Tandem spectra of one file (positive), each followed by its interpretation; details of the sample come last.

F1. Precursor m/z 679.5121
Big peaks at m/z 351.251 [C19H36NaO4+].
Mid-size peaks at m/z 348.243; 352.254; 512.375.
Small peaks at m/z 348.745; 512.876.
Assignment: Likely the lipid MG 16:1 (C19H36O4, [2M+Na]+). This ion alone may not settle the call. Retention 508 s.

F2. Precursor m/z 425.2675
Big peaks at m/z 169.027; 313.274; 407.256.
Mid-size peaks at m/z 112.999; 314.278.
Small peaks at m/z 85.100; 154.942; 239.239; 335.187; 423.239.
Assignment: Losses from the precursor: H2O to 407.256. Formula candidates: C20H42O7P+ 0.70. If right, neutral C20H41O7P, [M+H]+. Under C20H42O7P+: peaks explained: 407.256 C20H40O6P+, 313.274 C19H37O3+, 169.027 C4H10O5P+. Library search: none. Retention 498 s.

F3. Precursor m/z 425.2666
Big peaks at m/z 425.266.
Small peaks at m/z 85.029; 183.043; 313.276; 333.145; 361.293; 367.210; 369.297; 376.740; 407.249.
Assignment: Tentative composition C25H38NaO4+. This ion alone may not settle the call. Retention 519 s.

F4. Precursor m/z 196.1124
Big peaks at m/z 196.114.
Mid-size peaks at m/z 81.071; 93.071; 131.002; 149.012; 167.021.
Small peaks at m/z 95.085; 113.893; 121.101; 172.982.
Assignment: No formula scored well. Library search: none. Retention 495 s.

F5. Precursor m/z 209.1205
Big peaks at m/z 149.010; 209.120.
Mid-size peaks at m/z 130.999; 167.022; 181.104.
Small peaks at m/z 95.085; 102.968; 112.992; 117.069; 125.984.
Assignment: No formula scored well. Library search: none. Retention 524 s.

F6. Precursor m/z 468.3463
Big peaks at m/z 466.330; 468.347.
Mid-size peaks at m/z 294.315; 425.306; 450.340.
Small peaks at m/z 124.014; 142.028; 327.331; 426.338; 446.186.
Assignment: Formula candidates: C30H46NO3+ 0.85. Under C30H46NO3+: peaks explained: 426.338 C28H44NO2+, 425.306 C28H41O3+, 294.315 C20H40N+. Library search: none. Retention 497 s.

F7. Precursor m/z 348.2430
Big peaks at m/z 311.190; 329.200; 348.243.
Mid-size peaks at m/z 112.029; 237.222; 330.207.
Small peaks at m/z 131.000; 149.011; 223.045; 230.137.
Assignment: No formula scored well. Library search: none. Retention 507 s.

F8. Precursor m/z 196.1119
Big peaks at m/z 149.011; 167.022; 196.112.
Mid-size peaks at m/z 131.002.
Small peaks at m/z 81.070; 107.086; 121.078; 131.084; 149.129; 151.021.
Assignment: No formula scored well. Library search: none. Retention 494 s.

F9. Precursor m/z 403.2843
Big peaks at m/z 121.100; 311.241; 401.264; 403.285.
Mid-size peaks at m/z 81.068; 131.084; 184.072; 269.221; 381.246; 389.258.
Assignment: Tentative composition C25H39O4+. Some main peaks are unassigned, so the spectrum may be mixed. Retention 516 s.

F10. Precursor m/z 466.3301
Big peaks at m/z 294.316 [C20H40N+]; 466.330 [precursor].
Mid-size peaks at m/z 295.318; 312.327 [C20H42NO+].
Small peaks at m/z 140.070; 142.025 [C2H9NO4P+]; 155.011 [C3H8O5P+]; 392.290; 423.289 [C21H44O6P+ (C2H5N lost)]; 448.321 [C23H47NO5P+ (H2O lost)].
Assignment: Tentatively the lipid LPE O-18:1 (C23H48NO6P, [M+H]+). A better scan would help confirm this. Retention 500 s.

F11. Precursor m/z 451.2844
Big peaks at m/z 169.026 [C4H10O5P+]; 339.290 [C21H39O3+]; 433.273 [C22H42O6P+ (H2O lost)].
Mid-size peaks at m/z 111.121; 113.000 [CH6O4P+]; 265.253 [C18H33O+]; 340.292; 343.203; 449.247.
Small peaks at m/z 341.305 [C21H41O3+].
Assignment: Tentative composition C22H44O7P+. A better scan would help confirm this. Retention 517 s.
Ranked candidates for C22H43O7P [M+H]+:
  CCCCCCCCC=CCCCCCCCC(=O)OCC(O)COP(=O)(O)OC (0.25)
  CCCCCCCCC=CCCCCCCCC(=O)OC(CO)COP(=O)(O)OC (0.14)
  CCCCCCCCC=CCCCCCCCC(=O)OCC(O)COCP(=O)(O)O (0.03)
  not listed (0.58)

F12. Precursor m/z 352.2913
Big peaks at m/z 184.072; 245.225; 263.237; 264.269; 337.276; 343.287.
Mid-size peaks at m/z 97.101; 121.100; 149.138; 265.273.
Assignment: By mass alone: 97.101 C7H13+. No formula scored well. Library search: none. Retention 519 s.

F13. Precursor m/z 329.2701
Big peaks at m/z 219.211 [C16H27+]; 237.220; 311.258 [C19H35O3+ (H2O lost)]; 329.266 [precursor].
Mid-size peaks at m/z 95.085 [C7H11+]; 121.100 [C9H13+]; 123.118; 135.116 [C10H15+]; 238.222; 255.233.
Assignment: Composition C19H37O4+; not identified further. A better scan would help confirm this. Retention 506 s.

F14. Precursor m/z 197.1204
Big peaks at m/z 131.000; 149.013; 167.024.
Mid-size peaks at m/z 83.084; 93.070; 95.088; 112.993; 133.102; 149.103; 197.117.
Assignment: No formula scored well. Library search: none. Retention 523 s.

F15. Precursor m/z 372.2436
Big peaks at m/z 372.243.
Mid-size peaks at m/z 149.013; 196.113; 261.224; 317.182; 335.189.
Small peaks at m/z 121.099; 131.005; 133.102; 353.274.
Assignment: By mass alone: 133.102 C10H13+. No formula scored well. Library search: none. Retention 494 s.

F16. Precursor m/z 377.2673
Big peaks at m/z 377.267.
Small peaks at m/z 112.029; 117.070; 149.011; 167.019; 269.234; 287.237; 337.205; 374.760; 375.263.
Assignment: Composition C21H38NaO4+; not identified further. This ion alone may not settle the call. Retention 521 s.

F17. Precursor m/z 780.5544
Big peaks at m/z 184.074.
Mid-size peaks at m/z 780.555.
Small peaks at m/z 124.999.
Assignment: Tentative composition C42H80NNaO8P+. Likely class: Glycerophospholipids. This ion alone may not settle the call. Retention 514 s.

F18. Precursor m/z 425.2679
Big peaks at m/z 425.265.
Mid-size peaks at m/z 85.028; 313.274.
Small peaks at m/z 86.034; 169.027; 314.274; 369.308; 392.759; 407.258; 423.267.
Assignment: Tentative composition C20H42O7P+. A better scan would help confirm this. Retention 516 s.

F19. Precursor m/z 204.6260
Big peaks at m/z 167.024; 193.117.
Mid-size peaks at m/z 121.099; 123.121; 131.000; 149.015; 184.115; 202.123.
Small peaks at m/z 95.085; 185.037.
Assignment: No formula scored well. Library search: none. Retention 507 s.

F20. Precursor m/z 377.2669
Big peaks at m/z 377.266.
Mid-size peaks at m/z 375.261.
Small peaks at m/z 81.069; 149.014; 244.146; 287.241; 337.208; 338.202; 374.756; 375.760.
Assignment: Composition C21H38NaO4+; not identified further. This ion alone may not settle the call. Retention 522 s.

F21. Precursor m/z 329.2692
Big peaks at m/z 219.211 [C16H27+]; 237.222 [C16H29O+ (C3H8O3 lost)]; 311.260.
Mid-size peaks at m/z 121.102 [C9H13+]; 123.118; 135.117 [C10H15+]; 238.225; 255.231 [C16H31O2+ (C3H6O2 lost)]; 312.262; 329.269 [precursor].
Assignment: Likely the lipid MG 16:1 (C19H36O4, [M+H]+). Retention 508 s.

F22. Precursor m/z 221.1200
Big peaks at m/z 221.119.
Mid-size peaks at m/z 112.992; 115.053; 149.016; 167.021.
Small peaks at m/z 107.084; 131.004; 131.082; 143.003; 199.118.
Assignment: No formula scored well. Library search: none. Retention 522 s.

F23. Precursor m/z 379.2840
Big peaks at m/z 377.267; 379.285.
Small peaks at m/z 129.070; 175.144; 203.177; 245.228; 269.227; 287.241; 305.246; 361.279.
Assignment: Tentative composition C23H39O4+. Retention 519 s.

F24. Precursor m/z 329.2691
Big peaks at m/z 237.222 [C16H29O+ (C3H8O3 lost)]; 311.258 [C19H35O3+ (H2O lost)].
Mid-size peaks at m/z 135.120; 219.211 [C16H27+]; 238.228; 312.261; 329.269 [precursor].
Small peaks at m/z 121.101 [C9H13+]; 137.133 [C10H17+]; 255.231.
Assignment: Likely the lipid MG 16:1 (C19H36O4, [M+H]+). Retention 510 s.

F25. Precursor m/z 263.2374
Big peaks at m/z 245.226 [C18H29+ (H2O lost)]; 263.238 [precursor].
Mid-size peaks at m/z 81.067; 95.085 [C7H11+]; 123.119.
Small peaks at m/z 99.077; 109.103; 133.104; 137.132 [C10H17+]; 149.134.
Assignment: Composition C18H31O+; not identified further. A better scan would help confirm this. Retention 528 s.

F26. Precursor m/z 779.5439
Big peaks at m/z 401.267 [C23H38NaO4+].
Mid-size peaks at m/z 184.074; 402.270.
Small peaks at m/z 398.260; 398.759.
Assignment: Tentatively the lipid MG 20:4 (C23H38O4, [2M+Na]+). This ion alone may not settle the call. Retention 526 s.

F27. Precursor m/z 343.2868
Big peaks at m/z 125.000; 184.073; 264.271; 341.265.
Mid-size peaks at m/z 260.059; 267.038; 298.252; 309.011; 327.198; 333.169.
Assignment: No formula scored well. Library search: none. Retention 504 s.

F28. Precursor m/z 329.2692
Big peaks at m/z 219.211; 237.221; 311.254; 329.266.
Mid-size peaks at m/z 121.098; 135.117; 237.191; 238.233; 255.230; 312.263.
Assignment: Likely the lipid MG 16:1 (C19H36O4, [M+H]+). Retention 501 s.

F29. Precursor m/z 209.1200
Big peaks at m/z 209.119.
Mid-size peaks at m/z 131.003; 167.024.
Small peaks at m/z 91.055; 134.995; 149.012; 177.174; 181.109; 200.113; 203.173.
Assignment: No formula scored well. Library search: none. Retention 526 s.

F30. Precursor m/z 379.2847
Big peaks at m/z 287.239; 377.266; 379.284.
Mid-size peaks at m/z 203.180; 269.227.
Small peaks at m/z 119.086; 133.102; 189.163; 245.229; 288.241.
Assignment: Tentative composition C23H39O4+. A better scan would help confirm this. Retention 526 s.

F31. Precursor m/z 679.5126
Big peaks at m/z 351.251 [C19H36NaO4+].
Mid-size peaks at m/z 348.244; 352.254; 512.376.
Small peaks at m/z 348.745; 512.876.
Assignment: Likely the lipid MG 16:1 (C19H36O4, [2M+Na]+). This ion alone may not settle the call. Retention 509 s.

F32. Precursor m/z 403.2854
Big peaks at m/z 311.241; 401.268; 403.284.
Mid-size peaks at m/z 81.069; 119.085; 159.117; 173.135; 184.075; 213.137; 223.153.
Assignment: By mass alone: 159.117 C12H15+, 119.085 C9H11+. No formula scored well. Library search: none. Retention 515 s.

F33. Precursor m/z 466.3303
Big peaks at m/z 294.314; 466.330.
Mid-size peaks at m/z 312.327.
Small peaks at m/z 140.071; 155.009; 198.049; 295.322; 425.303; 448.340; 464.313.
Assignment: Composition C23H49NO6P+; not identified further. Retention 501 s.

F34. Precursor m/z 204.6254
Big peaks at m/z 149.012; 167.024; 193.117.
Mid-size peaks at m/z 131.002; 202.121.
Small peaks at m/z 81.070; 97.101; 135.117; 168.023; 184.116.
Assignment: No formula scored well. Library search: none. Retention 509 s.

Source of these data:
Source: Mus musculus
Mass spectrometer: Bruker impact HD (Q-TOF)
Study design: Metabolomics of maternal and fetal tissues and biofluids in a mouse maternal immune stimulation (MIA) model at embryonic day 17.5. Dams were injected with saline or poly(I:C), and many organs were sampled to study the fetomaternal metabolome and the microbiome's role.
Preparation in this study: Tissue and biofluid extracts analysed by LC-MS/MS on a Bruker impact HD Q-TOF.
Time: embryonic day 17.5
Material: maternal small intestine
Treatment: poly(I:C) (maternal immune stimulation)
Dataset: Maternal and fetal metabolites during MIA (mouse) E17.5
Tags: Microbiome, pregnancy, fetomaternal
Repository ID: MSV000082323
